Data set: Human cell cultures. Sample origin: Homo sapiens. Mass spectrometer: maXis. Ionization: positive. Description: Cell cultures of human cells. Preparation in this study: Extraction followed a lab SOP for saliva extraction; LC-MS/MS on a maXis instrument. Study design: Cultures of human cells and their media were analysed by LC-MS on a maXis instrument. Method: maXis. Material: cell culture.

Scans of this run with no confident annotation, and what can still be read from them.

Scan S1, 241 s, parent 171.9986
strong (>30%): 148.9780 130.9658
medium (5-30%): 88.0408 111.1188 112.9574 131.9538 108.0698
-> Likely inorganic or metal-containing ion. This scan alone may not settle the call.

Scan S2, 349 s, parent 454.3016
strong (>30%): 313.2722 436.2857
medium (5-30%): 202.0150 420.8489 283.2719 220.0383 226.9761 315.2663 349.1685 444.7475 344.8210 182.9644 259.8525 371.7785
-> A weak lead: LPE 16:0, C21H44NO7P, [M+H]+. This scan alone may not settle the call.
Assigned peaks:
- m/z 313.2722 C19H37O3+
- m/z 436.2857 C21H43NO6P+ (H2O lost)

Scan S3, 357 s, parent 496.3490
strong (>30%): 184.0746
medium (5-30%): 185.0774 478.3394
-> Ion formula probably C24H51NO7P+. This scan alone may not settle the call.

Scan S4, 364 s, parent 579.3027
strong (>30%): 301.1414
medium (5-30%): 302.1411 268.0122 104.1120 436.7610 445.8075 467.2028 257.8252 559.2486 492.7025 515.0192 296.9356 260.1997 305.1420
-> Ion formula probably C32H44NaO8+. This scan alone may not settle the call.
Chance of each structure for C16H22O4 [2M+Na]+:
- Dibutyl phthalate, CCCCOC(=O)c1ccccc1C(=O)OCCCC 28%
- Diisobutyl phthalate, CC(C)COC(=O)c1ccccc1C(=O)OCC(C)C 9%
- none of these 63%
Assigned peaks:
- m/z 305.1420 C17H21O5+
- m/z 467.2028 C25H32NaO7+

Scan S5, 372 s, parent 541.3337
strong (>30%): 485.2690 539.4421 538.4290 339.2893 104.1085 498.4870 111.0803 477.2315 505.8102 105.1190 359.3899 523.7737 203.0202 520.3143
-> Neutral losses: C4H8 to 485.2690. Small ions: 104.1085 C5H14NO+. Commonly read as 104.1085 (choline), though other structures fit.

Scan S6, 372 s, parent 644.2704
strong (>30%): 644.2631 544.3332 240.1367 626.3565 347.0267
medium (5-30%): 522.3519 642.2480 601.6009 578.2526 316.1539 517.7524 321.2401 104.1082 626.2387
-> Small ions: 104.1082 C5H14NO+. Commonly read as 104.1082 (choline), though other structures fit.

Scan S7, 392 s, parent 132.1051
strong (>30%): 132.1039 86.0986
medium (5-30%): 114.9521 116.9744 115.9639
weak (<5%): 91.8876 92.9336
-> Neutral losses: CH2O2 to 86.0986. Small ions: 86.0986 C5H12N+. Commonly read as 86.0986 (leucine or isoleucine immonium), though other structures fit.

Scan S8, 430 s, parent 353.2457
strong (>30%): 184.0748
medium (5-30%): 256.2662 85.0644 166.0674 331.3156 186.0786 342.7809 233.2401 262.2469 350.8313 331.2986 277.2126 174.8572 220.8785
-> Candidate ion formulas, none certain: C19H33N2O4+ 0.09.
